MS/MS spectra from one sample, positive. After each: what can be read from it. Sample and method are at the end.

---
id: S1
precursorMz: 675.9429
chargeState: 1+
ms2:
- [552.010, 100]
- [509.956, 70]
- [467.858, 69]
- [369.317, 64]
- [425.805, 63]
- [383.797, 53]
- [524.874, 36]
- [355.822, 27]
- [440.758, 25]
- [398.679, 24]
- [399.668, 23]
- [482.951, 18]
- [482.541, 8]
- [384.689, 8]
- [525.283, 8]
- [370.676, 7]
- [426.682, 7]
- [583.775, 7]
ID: Reads as inorganic or metal-containing ion. Confidence 0.65. Retention 2787 s.

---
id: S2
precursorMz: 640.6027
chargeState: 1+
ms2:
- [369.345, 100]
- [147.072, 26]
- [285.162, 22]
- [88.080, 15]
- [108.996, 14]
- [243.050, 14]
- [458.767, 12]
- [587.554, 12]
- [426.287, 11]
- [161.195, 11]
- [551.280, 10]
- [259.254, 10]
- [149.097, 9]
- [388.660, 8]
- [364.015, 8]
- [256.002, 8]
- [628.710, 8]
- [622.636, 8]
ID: Best ion formula, uncertain: C43H78NO2+. Some main peaks are unassigned, so the spectrum may be mixed. Retention 2787 s.

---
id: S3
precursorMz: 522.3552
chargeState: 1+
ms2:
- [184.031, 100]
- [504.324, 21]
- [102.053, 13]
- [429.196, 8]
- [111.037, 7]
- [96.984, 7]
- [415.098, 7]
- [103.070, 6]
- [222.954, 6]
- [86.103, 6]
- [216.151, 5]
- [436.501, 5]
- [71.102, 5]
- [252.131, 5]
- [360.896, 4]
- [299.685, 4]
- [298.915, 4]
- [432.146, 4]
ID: Best ion formula, uncertain: C26H53NO7P+. Confidence 0.54. Retention 2787 s.

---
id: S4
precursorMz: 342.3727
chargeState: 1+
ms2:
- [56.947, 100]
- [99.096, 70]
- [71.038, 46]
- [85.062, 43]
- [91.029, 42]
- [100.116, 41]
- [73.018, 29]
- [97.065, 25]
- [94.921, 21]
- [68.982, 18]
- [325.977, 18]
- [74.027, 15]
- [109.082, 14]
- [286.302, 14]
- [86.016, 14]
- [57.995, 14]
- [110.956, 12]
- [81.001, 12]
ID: Formula: undetermined. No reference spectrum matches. Retention 2787 s.

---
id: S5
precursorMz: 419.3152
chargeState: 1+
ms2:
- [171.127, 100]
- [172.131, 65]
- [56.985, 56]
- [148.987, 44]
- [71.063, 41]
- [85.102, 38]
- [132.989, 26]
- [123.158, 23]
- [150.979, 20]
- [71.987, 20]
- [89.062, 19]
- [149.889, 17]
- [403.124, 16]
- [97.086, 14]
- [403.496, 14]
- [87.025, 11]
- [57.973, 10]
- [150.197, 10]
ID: Best ion formula, uncertain: C26H43O4+. Some main peaks are unassigned, so the spectrum may be mixed. Retention 2787 s.

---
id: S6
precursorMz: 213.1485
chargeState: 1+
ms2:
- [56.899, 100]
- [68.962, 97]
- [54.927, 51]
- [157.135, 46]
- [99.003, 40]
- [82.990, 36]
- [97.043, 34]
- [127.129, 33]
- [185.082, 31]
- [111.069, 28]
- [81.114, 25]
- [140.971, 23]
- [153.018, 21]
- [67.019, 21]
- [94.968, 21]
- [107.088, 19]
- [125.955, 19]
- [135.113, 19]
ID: Best ion formula, uncertain: C12H21O3+. Some main peaks are unassigned, so the spectrum may be mixed. Retention 2788 s.

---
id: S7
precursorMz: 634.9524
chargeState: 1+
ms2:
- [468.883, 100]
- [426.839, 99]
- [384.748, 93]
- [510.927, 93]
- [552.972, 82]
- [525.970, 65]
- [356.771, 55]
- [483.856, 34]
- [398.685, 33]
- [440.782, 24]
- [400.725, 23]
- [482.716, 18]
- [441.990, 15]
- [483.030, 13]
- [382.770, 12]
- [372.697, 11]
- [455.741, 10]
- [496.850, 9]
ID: Reads as inorganic or metal-containing ion. Confidence 0.65. Retention 2789 s.

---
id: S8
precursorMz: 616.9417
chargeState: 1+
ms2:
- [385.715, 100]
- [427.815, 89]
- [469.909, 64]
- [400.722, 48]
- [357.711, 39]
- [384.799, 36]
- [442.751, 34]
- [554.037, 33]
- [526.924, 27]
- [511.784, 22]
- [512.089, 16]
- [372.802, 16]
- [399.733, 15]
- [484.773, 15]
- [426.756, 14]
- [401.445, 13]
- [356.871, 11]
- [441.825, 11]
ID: Reads as inorganic or metal-containing ion. Confidence 0.65. Retention 2789 s.

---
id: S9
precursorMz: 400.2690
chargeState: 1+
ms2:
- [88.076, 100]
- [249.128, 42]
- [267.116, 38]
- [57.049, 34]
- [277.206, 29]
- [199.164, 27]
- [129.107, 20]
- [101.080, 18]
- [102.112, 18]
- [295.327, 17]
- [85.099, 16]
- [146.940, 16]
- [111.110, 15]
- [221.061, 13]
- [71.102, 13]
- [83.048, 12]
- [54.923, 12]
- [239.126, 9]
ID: Best ion formula, uncertain: C21H38NO6+. Some main peaks are unassigned, so the spectrum may be mixed. Retention 2789 s.

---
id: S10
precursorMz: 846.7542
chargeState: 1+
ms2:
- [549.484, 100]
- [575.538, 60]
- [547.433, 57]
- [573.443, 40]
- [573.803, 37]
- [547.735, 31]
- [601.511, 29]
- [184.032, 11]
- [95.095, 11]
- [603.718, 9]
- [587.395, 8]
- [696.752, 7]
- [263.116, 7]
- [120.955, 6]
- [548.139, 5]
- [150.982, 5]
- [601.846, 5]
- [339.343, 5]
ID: Likely formula C53H96O6 ([M+NH4]+, ion C53H100NO6+). Class: Glycerolipids. Confidence 0.96. Retention 2789 s.
Assigned peaks: 547.433: C34H59O5+ | 549.484: C35H65O4+ | 575.538: C38H71O3+

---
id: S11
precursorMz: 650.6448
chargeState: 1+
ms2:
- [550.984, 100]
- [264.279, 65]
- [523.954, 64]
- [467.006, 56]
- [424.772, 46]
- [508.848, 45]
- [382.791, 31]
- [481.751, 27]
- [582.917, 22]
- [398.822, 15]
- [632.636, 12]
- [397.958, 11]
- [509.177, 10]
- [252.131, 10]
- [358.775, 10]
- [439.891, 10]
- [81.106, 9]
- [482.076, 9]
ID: Best ion formula, uncertain: C42H84NO3+. Some main peaks are unassigned, so the spectrum may be mixed. Retention 2790 s.

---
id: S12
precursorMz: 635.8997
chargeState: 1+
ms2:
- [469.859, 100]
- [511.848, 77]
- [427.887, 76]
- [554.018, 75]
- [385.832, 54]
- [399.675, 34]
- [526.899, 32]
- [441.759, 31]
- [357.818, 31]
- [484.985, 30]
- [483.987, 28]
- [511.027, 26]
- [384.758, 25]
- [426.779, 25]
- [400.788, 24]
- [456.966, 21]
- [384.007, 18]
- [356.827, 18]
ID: Reads as inorganic or metal-containing ion. Confidence 0.65. Retention 2790 s.

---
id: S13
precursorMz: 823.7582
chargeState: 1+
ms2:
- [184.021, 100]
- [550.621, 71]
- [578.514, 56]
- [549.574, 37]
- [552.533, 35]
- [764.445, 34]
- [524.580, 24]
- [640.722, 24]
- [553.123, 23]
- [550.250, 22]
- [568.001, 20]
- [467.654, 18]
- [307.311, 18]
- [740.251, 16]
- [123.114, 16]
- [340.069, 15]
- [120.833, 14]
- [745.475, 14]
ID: Best ion formula, uncertain: C51H100NO6+. What was isolated is the M+1 isotope of that ion. Retention 2791 s.

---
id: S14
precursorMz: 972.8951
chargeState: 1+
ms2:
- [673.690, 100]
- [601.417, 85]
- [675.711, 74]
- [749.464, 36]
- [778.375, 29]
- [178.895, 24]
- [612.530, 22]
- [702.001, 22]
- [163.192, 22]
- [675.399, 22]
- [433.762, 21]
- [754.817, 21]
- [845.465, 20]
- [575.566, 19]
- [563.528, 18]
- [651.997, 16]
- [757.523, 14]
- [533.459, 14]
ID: Best ion formula, uncertain: C62H118NO6+. Some main peaks are unassigned, so the spectrum may be mixed. Retention 2791 s.

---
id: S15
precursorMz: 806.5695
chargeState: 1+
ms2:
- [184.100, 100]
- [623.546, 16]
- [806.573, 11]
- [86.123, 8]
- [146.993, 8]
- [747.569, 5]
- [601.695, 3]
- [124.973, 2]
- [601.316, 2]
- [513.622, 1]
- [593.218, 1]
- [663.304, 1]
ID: A weak lead: PC 38:6, C46H80NO8P, [M+H]+. Confidence 0.69. Retention 2791 s.
Assigned peaks: 747.569: C45H80O6P+ | 806.573: C46H81NO8P+ (precursor)

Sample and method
Source: Homo sapiens
MS platform: Orbitrap Eclipse
This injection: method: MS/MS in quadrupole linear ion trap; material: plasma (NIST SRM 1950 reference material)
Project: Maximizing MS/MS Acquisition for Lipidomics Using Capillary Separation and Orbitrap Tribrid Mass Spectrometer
